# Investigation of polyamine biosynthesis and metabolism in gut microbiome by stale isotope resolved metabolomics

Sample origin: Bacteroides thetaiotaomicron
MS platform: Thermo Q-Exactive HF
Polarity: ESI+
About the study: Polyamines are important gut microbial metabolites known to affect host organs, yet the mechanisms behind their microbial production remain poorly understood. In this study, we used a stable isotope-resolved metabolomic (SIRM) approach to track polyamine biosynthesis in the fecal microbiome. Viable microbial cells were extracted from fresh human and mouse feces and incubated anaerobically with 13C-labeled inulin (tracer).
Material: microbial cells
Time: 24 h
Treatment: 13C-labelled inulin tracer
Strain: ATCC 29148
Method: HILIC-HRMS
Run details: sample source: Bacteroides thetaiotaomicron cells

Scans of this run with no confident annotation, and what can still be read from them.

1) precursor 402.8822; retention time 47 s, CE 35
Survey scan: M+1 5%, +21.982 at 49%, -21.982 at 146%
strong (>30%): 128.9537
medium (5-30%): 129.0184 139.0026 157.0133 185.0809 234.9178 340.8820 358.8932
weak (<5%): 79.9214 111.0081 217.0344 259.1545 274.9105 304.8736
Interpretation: Reads as inorganic or metal-containing ion. (p = 0.80)

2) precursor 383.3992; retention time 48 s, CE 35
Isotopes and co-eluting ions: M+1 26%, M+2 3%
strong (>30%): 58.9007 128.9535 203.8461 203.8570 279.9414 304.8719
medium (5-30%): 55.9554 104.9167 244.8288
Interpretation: Best ion formula, uncertain: C24H51N2O+. This ion alone may not settle the call. Some main peaks are unassigned, so the spectrum may be mixed.

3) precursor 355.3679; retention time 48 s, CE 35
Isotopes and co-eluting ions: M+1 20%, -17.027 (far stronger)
strong (>30%): 57.0707 [C4H9+] 64.9694 69.0705 [C5H9+] 71.0862 [C5H11+] 83.0859 [C6H11+] 85.1017 [C6H13+] 91.0579 97.0655 [C6H9O+] 97.1016 [C7H13+] 114.0915 [C6H12NO+] 121.1016 [C9H13+] 128.9536 188.7960 258.9812 285.0104 303.3058 338.3418 [C22H44NO+]
medium (5-30%): 51.0590 75.9669 191.8230
Interpretation: Best ion formula, uncertain: C22H47N2O+. (p = 0.87)

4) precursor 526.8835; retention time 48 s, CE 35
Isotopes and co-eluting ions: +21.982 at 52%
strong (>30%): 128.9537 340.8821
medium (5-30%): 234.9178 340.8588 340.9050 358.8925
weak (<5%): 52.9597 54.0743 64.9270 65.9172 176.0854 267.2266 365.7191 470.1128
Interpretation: Reads as inorganic or metal-containing ion. (p = 0.80)

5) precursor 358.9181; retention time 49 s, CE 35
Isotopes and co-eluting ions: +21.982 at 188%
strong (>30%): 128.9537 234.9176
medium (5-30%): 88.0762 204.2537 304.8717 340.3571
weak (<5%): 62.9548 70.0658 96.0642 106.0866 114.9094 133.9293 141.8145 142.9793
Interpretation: Reads as inorganic or metal-containing ion. (p = 0.65)

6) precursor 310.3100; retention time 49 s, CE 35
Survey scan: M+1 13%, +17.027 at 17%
strong (>30%): 55.0549 [C4H7+] 57.0707 [C4H9+] 69.0707 [C5H9+] 81.0705 [C6H9+] 83.0861 [C6H11+] 95.0859 [C7H11+] 97.1017 [C7H13+] 109.1018 [C8H13+] 111.1173 [C8H15+] 114.0915 [C6H12NO+] 125.0962 [C8H13O+] 135.1169 [C10H15+] 149.1327 [C11H17+] 163.1483 [C12H19+] 235.1220 275.2735 [C20H35+] 293.2841 [C20H37O+] 310.3105 [precursor]
medium (5-30%): 64.9038 64.9932 100.0760 [C5H10NO+] 126.8557
Interpretation: C20H40NO+; most likely C20H39NO as [M+H]+. No structure assigned. (p = 0.72)

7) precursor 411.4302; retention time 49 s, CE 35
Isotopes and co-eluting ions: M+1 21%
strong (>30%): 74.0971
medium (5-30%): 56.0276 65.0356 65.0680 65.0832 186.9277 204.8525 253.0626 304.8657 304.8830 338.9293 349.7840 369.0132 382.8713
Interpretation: Tentative formulas, best first: C26H55N2O+ (19% of fragment height). Low-mass fragments fit 74.0971 C4H12N+.

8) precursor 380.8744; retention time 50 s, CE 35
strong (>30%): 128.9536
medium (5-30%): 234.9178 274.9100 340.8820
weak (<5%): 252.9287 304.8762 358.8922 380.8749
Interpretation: Reads as inorganic or metal-containing ion. (p = 0.80) The spectrum may be mixed.

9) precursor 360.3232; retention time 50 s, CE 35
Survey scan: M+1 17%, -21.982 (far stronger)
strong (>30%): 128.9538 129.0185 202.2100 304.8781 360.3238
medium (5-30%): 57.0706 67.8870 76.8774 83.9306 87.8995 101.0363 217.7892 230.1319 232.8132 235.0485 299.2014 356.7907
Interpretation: Ion formula C22H43NNaO+; adduct and structure open. This ion alone may not settle the call. Some main peaks are unassigned, so the spectrum may be mixed.

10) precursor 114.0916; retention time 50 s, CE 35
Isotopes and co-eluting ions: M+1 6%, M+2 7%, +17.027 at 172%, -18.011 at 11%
strong (>30%): 114.0916 [precursor]
medium (5-30%): 70.0658 [C4H8N+] 72.0815 [C4H10N+] 79.0548 [C6H7+] 96.0812 [C6H10N+]
weak (<5%): 52.0133 54.9631 55.0550 [C4H7+] 56.0503 [C3H6N+] 58.0659 64.9287 64.9962 68.0502 [C4H6N+] 69.0706 [C5H9+] 71.0610 71.0691 79.8975 81.9021 86.0605 [C4H8NO+] 97.0652 [C6H9O+] 97.0846 98.0967
Interpretation: C6H12NO+; most likely C6H11NO as [M+H]+. No structure assigned. (p = 0.73)

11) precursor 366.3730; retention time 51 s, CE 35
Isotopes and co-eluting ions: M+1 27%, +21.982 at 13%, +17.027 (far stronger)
strong (>30%): 57.0706 [C4H9+] 67.0550 [C5H7+] 69.0705 [C5H9+] 71.0862 [C5H11+] 73.0833 81.0703 [C6H9+] 83.0861 [C6H11+] 88.0765 [C4H10NO+] 95.0859 [C7H11+] 97.1016 [C7H13+] 109.1015 [C8H13+] 114.0917 [C6H12NO+] 121.1014 [C9H13+] 125.0963 [C8H13O+] 163.1482 [C12H19+] 197.0594 349.3463 [C24H45O+] 366.3729 [precursor]
medium (5-30%): 51.9343 65.0703 107.0860 [C8H11+] 156.1394 [C9H18NO+]
Interpretation: Probably FA 24:1 amide, C24H47NO, as [M+H]+. (p = 0.71)

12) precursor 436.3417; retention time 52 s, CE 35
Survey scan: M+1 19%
strong (>30%): 149.0234 [C8H5O3+]
medium (5-30%): 88.0833 100.0761 128.9537 167.0343 [C8H7O4+] 204.7726 251.0556 257.9309 280.1136 304.8777 319.3088 347.7304
weak (<5%): 65.0567 79.9646
Interpretation: Best ion formula, uncertain: C26H46NO4+. Likely class: Benzene and substituted derivatives. (p = 0.82).
Possible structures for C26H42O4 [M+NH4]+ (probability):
Dinonyl phthalate, CCCCCCCCCOC(=O)c1ccccc1C(=O)OCCCCCCCCC 14%
2-octadecoxycarbonylbenzoic acid, CCCCCCCCCCCCCCCCCCOC(=O)c1ccccc1C(=O)O 7%
bis(2-ethylheptyl) benzene-1,2-dicarboxylate, CCCCCC(CC)COC(=O)c1ccccc1C(=O)OCC(CC)CCCCC 4%
Octyl decyl phthalate, CCCCCCCCCCOC(=O)c1ccccc1C(=O)OCCCCCCCC 4%
2-(16-methylheptadecan-7-yloxycarbonyl)benzoic acid, CCCCCCC(CCCCCCCCC(C)C)OC(=O)c1ccccc1C(=O)O 4%
not listed 67%

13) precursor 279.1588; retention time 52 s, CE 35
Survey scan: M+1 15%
strong (>30%): 149.0234 [C8H5O3+]
medium (5-30%): 57.0707 [C4H9+]
weak (<5%): 55.9774 64.9955 64.9979 65.0440 103.0040 150.0270 160.9090 181.1072 207.1699 255.9013
Interpretation: C16H23O4+; most likely C16H22O4 as [M+H]+. No structure assigned. Likely class: Benzene and substituted derivatives. (p = 0.99).
Possible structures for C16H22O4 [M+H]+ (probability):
Dibutyl phthalate, CCCCOC(=O)c1ccccc1C(=O)OCCCC 30%
Diisobutyl phthalate, CC(C)COC(=O)c1ccccc1C(=O)OCC(C)C 11%
not listed 59%

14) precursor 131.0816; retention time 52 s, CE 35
strong (>30%): 87.0922 [C4H11N2+] 88.0762 [C4H10NO+] 88.1126 131.0816 [precursor]
medium (5-30%): 57.0707 [C4H9+] 60.0451 [C2H6NO+] 70.0658 [C4H8N+] 72.0815 [C4H10N+] 74.0971 89.1159 90.0555 [C3H8NO2+]
weak (<5%): 59.0181 65.0288 71.0612 72.0451 75.9582 86.0969 89.0714 [C3H9N2O+] 107.9729 114.0917
Interpretation: C5H11N2O2+; most likely C5H10N2O2 as [M+H]+. No structure assigned. (p = 0.75) The spectrum may be mixed.
Possible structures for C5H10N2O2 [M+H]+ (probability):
4-(hydroxymethyl)-5-methylimidazolidin-2-one, CC1NC(=O)NC1CO 16%
4-hydroxy-1-methyl-1,3-diazinan-2-one, CN1CCC(O)NC1=O 11%
not listed 73%

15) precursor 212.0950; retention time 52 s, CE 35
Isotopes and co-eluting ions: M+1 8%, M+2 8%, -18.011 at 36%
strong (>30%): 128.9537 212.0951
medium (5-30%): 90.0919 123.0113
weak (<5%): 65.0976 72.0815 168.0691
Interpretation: Ion formula C7H18NO4S+; adduct and structure open.
